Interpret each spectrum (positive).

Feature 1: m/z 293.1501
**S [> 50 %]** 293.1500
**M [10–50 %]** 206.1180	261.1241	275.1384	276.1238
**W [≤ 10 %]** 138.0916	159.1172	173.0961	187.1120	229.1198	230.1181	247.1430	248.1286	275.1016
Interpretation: Likely formula C15H20N2O4 ([M+H]+, ion C15H21N2O4+). RT = 3.9 min.
Fragment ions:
m/z 138.0916 C8H12NO+
m/z 159.1172 C12H15+
m/z 173.0961 C12H13O+
m/z 187.1120 C13H15O+
m/z 206.1180 C12H16NO2+ (loss of C3H5NO2)
m/z 230.1181 C14H16NO2+ (loss of CH5NO2)
m/z 248.1286 C14H18NO3+ (loss of CH3NO)
m/z 261.1241 C14H17N2O3+ (loss of CH4O)
m/z 276.1238 C15H18NO4+ (loss of NH3)
m/z 293.1500 C15H21N2O4+ (precursor)

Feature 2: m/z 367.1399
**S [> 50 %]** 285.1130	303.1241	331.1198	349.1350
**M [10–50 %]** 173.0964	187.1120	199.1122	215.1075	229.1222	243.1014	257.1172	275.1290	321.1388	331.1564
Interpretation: Neutral losses: 2 H2O to 331.1198, CH2O2 + H2O to 303.1241. RT = 3.9 min

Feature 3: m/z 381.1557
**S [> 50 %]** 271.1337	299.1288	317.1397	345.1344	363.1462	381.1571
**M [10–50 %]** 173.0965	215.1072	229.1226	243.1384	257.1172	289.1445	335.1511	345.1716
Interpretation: Likely formula C19H24O8 ([M+H]+, ion C19H25O8+). RT = 4.8 min.
Fragment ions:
m/z 173.0965 C12H13O+
m/z 215.1072 C14H15O2+
m/z 229.1226 C15H17O2+
m/z 243.1384 C16H19O2+
m/z 257.1172 C16H17O3+
m/z 271.1337 C17H19O3+
m/z 289.1445 C17H21O4+ (loss of C2H4O4)
m/z 299.1288 C18H19O4+ (loss of CH6O4)
m/z 317.1397 C18H21O5+ (loss of CH2O2 + H2O)
m/z 345.1344 C19H21O6+ (loss of 2 H2O)
m/z 381.1571 C19H25O8+ (precursor)

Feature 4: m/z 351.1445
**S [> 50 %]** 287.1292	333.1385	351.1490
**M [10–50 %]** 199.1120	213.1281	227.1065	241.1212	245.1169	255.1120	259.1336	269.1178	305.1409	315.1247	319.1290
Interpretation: Neutral losses: CH2O2 + H2O to 287.1292. RT = 4.4 min

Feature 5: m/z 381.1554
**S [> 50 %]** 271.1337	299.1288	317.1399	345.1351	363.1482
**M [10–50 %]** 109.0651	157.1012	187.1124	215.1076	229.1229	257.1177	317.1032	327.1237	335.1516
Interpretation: Neutral losses: 2 H2O to 345.1351, 3 H2O to 327.1237, CH2O2 + H2O to 317.1399. By mass alone: 157.1012 C12H13+, 109.0651 C7H9O+. RT = 4.3 min

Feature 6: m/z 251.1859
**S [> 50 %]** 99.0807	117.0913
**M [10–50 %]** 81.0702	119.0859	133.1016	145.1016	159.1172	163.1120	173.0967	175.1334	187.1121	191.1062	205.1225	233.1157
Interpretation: By mass alone: 117.0913 C6H13O2+. RT = 4.7 min

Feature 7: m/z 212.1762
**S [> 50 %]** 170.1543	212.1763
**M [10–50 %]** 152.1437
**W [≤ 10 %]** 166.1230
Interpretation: Likely formula C11H21N3O ([M+H]+, ion C11H22N3O+). RT = 5.3 min.
Fragment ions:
m/z 152.1437 C10H18N+ (loss of CH4N2O)
m/z 166.1230 C10H16NO+ (loss of CH6N2)
m/z 170.1543 C10H20NO+ (loss of CH2N2)
m/z 212.1763 C11H22N3O+ (precursor)

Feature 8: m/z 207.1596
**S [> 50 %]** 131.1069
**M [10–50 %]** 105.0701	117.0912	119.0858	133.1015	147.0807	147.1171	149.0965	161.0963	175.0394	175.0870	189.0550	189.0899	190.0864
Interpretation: Likely formula C10H22O4 ([M+H]+, ion C10H23O4+). RT = 4.5 min

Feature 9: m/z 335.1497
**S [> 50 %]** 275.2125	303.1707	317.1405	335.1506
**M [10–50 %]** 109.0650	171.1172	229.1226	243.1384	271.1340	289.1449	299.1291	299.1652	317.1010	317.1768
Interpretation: Likely formula C18H22O6 ([M+H]+, ion C18H23O6+). RT = 5.2 min.
Fragment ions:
m/z 109.0650 C7H9O+
m/z 171.1172 C13H15+
m/z 229.1226 C15H17O2+
m/z 243.1384 C16H19O2+ (loss of C2H4O4)
m/z 271.1340 C17H19O3+ (loss of CH2O2 + H2O)
m/z 289.1449 C17H21O4+ (loss of CH2O2)
m/z 299.1291 C18H19O4+ (loss of 2 H2O)
m/z 335.1506 C18H23O6+ (precursor)

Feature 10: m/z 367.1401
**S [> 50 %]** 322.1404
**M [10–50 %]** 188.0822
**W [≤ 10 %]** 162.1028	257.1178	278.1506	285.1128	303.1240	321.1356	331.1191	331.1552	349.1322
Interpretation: Ion formula C18H23O8+; adduct and structure open. A better scan would help confirm this. RT = 4.3 min

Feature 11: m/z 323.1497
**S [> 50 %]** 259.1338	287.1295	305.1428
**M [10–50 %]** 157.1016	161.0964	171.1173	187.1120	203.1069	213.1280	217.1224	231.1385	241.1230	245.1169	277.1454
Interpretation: Neutral losses: 2 H2O to 287.1295, CH2O2 to 277.1454, CH2O2 + H2O to 259.1338, C6H10O5 to 161.0964. By mass alone: 171.1173 C13H15+, 157.1016 C12H13+. RT = 4.8 min

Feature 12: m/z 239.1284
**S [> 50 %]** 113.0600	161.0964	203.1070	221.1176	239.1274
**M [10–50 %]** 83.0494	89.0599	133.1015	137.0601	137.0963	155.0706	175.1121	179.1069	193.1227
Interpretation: Ion formula C13H19O4+; adduct and structure open. A better scan would help confirm this. RT = 5.2 min.
Fragment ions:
m/z 83.0494 C5H7O+
m/z 89.0599 C4H9O2+
m/z 113.0600 C6H9O2+
m/z 133.1015 C10H13+
m/z 137.0601 C8H9O2+
m/z 137.0963 C9H13O+
m/z 155.0706 C8H11O3+ (loss of C5H8O)
m/z 161.0964 C11H13O+ (loss of C2H6O3)
m/z 175.1121 C12H15O+ (loss of CH2O2 + H2O)
m/z 179.1069 C11H15O2+ (loss of C2H4O2)
m/z 193.1227 C12H17O2+ (loss of CH2O2)
m/z 203.1070 C13H15O2+ (loss of 2 H2O)
m/z 221.1176 C13H17O3+ (loss of H2O)
m/z 239.1274 C13H19O4+ (precursor)

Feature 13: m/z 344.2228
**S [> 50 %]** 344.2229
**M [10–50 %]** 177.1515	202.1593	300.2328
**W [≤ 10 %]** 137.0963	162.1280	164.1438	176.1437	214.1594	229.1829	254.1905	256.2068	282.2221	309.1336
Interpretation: Likely formula C21H29NO3 ([M+H]+, ion C21H30NO3+). RT = 5.2 min.
Fragment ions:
m/z 137.0963 C9H13O+
m/z 162.1280 C11H16N+
m/z 164.1438 C11H18N+
m/z 176.1437 C12H18N+
m/z 177.1515 C12H19N+•
m/z 202.1593 C14H20N+
m/z 214.1594 C15H20N+
m/z 256.2068 C18H26N+ (loss of C3H4O3)
m/z 282.2221 C20H28N+ (loss of CH2O3)
m/z 300.2328 C20H30NO+ (loss of CO2)
m/z 344.2229 C21H30NO3+ (precursor)
Ranked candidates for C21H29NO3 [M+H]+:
CCc1cc(CCC2(C3CCCC3)CC(=O)CC(=O)O2)cc(CC)n1, p=30%
other, p=70%

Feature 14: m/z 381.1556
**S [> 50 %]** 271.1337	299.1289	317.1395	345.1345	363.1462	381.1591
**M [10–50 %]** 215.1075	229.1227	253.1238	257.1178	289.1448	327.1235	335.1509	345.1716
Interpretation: Neutral losses: H2O to 363.1462, 2 H2O to 345.1345, CH2O2 to 335.1509, CH2O2 + H2O to 317.1395. Formula candidates: C20H21N4O4+ (82% of fragment height). RT = 4.7 min

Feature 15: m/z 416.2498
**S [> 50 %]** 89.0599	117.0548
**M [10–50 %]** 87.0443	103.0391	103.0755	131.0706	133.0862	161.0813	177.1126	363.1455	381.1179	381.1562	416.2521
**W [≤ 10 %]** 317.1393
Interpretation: Tentatively COC(=O)COCCOCCOCCOCCOCCOCCOCCO or a related isomer (C17H34O10, [M+NH4]+). RT = 4.4 min.
Fragment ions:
m/z 87.0443 C4H7O2+
m/z 89.0599 C4H9O2+
m/z 103.0391 C4H7O3+
m/z 103.0755 C5H11O2+
m/z 117.0548 C5H9O3+
m/z 131.0706 C6H11O3+
m/z 133.0862 C6H13O3+
m/z 161.0813 C7H13O4+
m/z 177.1126 C8H17O4+
m/z 416.2521 C17H38NO10+ (precursor)
Ranked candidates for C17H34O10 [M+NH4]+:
COC(=O)COCCOCCOCCOCCOCCOCCOCCO, p=38%
other, p=62%

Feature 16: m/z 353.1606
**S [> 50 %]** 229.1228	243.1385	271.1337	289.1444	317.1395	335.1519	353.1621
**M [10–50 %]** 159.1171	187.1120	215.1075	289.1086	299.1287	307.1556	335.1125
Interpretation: Likely formula C18H24O7 ([M+H]+, ion C18H25O7+). RT = 4.8 min.
Fragment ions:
m/z 159.1171 C12H15+
m/z 187.1120 C13H15O+
m/z 215.1075 C14H15O2+
m/z 229.1228 C15H17O2+
m/z 243.1385 C16H19O2+
m/z 271.1337 C17H19O3+ (loss of CH6O4)
m/z 289.1086 C16H17O5+ (loss of C2H8O2)
m/z 289.1444 C17H21O4+ (loss of CH2O2 + H2O)
m/z 299.1287 C18H19O4+ (loss of 3 H2O)
m/z 307.1556 C17H23O5+ (loss of CH2O2)
m/z 317.1395 C18H21O5+ (loss of 2 H2O)
m/z 353.1621 C18H25O7+ (precursor)

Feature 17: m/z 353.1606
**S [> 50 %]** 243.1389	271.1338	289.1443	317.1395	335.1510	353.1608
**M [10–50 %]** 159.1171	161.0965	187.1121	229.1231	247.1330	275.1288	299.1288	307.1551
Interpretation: Likely formula C18H24O7 ([M+H]+, ion C18H25O7+). RT = 5.2 min.
Fragment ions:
m/z 159.1171 C12H15+
m/z 161.0965 C11H13O+
m/z 187.1121 C13H15O+
m/z 229.1231 C15H17O2+
m/z 243.1389 C16H19O2+
m/z 247.1330 C15H19O3+
m/z 271.1338 C17H19O3+ (loss of CH6O4)
m/z 275.1288 C16H19O4+ (loss of C2H6O3)
m/z 289.1443 C17H21O4+ (loss of CH2O2 + H2O)
m/z 299.1288 C18H19O4+ (loss of 3 H2O)
m/z 307.1551 C17H23O5+ (loss of CH2O2)
m/z 317.1395 C18H21O5+ (loss of 2 H2O)
m/z 353.1608 C18H25O7+ (precursor)

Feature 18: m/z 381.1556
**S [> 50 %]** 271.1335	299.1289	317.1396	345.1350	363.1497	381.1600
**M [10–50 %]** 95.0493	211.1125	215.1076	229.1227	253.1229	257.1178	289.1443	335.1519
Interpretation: Ion formula probably C19H25O8+. RT = 4.2 min.
Fragment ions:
m/z 95.0493 C6H7O+
m/z 211.1125 C15H15O+
m/z 215.1076 C14H15O2+
m/z 229.1227 C15H17O2+
m/z 253.1229 C17H17O2+
m/z 257.1178 C16H17O3+
m/z 271.1335 C17H19O3+
m/z 289.1443 C17H21O4+ (loss of C2H4O4)
m/z 299.1289 C18H19O4+ (loss of CH6O4)
m/z 317.1396 C18H21O5+ (loss of CH2O2 + H2O)
m/z 345.1350 C19H21O6+ (loss of 2 H2O)

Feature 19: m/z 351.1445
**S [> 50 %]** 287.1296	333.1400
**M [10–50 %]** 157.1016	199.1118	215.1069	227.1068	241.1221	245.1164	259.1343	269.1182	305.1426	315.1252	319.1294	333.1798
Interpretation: Neutral losses: CH2O2 + H2O to 287.1296. By mass alone: 157.1016 C12H13+. RT = 4.0 min

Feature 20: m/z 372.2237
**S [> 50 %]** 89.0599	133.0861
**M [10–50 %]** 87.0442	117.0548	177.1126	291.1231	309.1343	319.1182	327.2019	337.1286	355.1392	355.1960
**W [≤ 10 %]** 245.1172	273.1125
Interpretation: Neutral losses: CH3NO to 327.2019. Formula candidates: C15H34NO9+ (56% of fragment height). The first would be C15H30O9 as [M+NH4]+. Assuming C15H34NO9+: assigned ions: 355.1960 C15H31O9+, 327.2019 C14H31O8+, 177.1126 C8H17O4+, 133.0861 C6H13O3+, 117.0548 C5H9O3+, 89.0599 C4H9O2+, 87.0442 C4H7O2+. RT = 4.0 min

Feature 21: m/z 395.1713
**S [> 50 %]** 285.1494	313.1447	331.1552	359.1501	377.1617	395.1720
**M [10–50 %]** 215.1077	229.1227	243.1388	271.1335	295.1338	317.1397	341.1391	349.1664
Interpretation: Likely formula C20H26O8 ([M+H]+, ion C20H27O8+). Likely class: Prenol lipids. RT = 5.2 min.
Fragment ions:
m/z 215.1077 C14H15O2+
m/z 229.1227 C15H17O2+
m/z 243.1388 C16H19O2+
m/z 271.1335 C17H19O3+
m/z 285.1494 C18H21O3+
m/z 295.1338 C19H19O3+
m/z 313.1447 C19H21O4+ (loss of CH6O4)
m/z 317.1397 C18H21O5+ (loss of C2H6O3)
m/z 331.1552 C19H23O5+ (loss of CH2O2 + H2O)
m/z 341.1391 C20H21O5+ (loss of 3 H2O)
m/z 349.1664 C19H25O6+ (loss of CH2O2)
m/z 359.1501 C20H23O6+ (loss of 2 H2O)
m/z 395.1720 C20H27O8+ (precursor)

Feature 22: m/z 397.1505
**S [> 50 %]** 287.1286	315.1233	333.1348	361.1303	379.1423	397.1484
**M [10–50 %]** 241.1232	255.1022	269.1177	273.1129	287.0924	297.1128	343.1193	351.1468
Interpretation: Likely formula C19H24O9 ([M+H]+, ion C19H25O9+). RT = 3.9 min.
Fragment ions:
m/z 241.1232 C16H17O2+
m/z 255.1022 C16H15O3+
m/z 269.1177 C17H17O3+
m/z 273.1129 C16H17O4+
m/z 287.0924 C16H15O5+
m/z 287.1286 C17H19O4+
m/z 297.1128 C18H17O4+
m/z 315.1233 C18H19O5+ (loss of CH6O4)
m/z 333.1348 C18H21O6+ (loss of CH2O2 + H2O)
m/z 343.1193 C19H19O6+ (loss of 3 H2O)
m/z 397.1484 C19H25O9+ (precursor)

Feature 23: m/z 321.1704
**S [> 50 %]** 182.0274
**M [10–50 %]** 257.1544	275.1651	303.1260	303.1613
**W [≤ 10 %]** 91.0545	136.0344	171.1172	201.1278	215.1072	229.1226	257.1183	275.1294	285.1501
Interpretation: Ion formula probably C18H25O5+. Some main peaks are unassigned, so the spectrum may be mixed. RT = 5.2 min

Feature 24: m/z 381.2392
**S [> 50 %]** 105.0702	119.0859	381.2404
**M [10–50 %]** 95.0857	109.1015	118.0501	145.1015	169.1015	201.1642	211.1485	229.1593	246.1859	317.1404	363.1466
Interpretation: By mass alone: 169.1015 C13H13+, 145.1015 C11H13+, 119.0859 C9H11+, 118.0501 C4H8NO3+, 109.1015 C8H13+, 105.0702 C8H9+, 95.0857 C7H11+. Formula candidates: C20H33N2O5+ (74% of fragment height). RT = 5.3 min

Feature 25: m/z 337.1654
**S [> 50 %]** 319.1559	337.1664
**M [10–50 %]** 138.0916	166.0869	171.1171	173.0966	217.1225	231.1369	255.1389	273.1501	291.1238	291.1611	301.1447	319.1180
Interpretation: Likely formula C18H24O6 ([M+H]+, ion C18H25O6+). RT = 5.2 min.
Fragment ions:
m/z 171.1171 C13H15+
m/z 173.0966 C12H13O+
m/z 217.1225 C14H17O2+
m/z 255.1389 C17H19O2+ (loss of CH6O4)
m/z 291.1238 C16H19O5+ (loss of C2H6O)
m/z 301.1447 C18H21O4+ (loss of 2 H2O)
m/z 337.1664 C18H25O6+ (precursor)

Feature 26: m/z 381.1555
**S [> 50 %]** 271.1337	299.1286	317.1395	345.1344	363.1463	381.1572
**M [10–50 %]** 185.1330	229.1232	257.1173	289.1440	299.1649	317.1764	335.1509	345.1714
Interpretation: Likely formula C19H24O8 ([M+H]+, ion C19H25O8+). RT = 4.9 min.
Fragment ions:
m/z 185.1330 C14H17+
m/z 229.1232 C15H17O2+
m/z 257.1173 C16H17O3+
m/z 271.1337 C17H19O3+
m/z 289.1440 C17H21O4+ (loss of C2H4O4)
m/z 299.1286 C18H19O4+ (loss of CH6O4)
m/z 317.1395 C18H21O5+ (loss of CH2O2 + H2O)
m/z 345.1344 C19H21O6+ (loss of 2 H2O)
m/z 381.1572 C19H25O8+ (precursor)

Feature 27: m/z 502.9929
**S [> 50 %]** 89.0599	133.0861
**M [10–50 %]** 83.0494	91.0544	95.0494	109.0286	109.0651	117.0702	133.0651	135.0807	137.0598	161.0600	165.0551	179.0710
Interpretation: By mass alone: 135.0807 C9H11O+, 133.0861 C6H13O3+, 117.0702 C9H9+, 109.0651 C7H9O+, 109.0286 C6H5O2+, 95.0494 C6H7O+, 91.0544 C7H7+, 89.0599 C4H9O2+, 83.0494 C5H7O+. Often a marker: 133.0861 (polyethylene glycol unit), 91.0544 (benzyl or tropylium), 89.0599 (polyethylene glycol unit); isomers are possible. RT = 4.2 min

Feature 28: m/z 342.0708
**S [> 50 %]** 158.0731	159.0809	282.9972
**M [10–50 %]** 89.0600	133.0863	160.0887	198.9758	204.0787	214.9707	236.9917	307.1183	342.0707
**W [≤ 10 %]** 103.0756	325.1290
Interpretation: Ion formula probably C15H21BrNO3+. RT = 4.5 min.
Fragment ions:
m/z 103.0756 C5H11O2+
m/z 158.0731 C11H10O+•
m/z 159.0809 C11H11O+
m/z 160.0887 C11H12O+•
m/z 198.9758 C8H8BrO+
m/z 204.0787 C12H12O3+•
m/z 214.9707 C8H8BrO2+
m/z 236.9917 C11H10BrO+
m/z 282.9972 C12H12BrO3+ (loss of C3H9N)
m/z 342.0707 C15H21BrNO3+ (precursor)

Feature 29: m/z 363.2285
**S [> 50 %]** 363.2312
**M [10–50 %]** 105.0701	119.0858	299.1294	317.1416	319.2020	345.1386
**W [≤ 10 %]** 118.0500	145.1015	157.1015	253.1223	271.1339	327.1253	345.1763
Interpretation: By mass alone: 157.1015 C12H13+, 145.1015 C11H13+, 119.0858 C9H11+, 118.0500 C4H8NO3+, 105.0701 C8H9+. RT = 4.4 min

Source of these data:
Source given for the study: environmental samples
Mass spectrometer: Q Exactive
Material: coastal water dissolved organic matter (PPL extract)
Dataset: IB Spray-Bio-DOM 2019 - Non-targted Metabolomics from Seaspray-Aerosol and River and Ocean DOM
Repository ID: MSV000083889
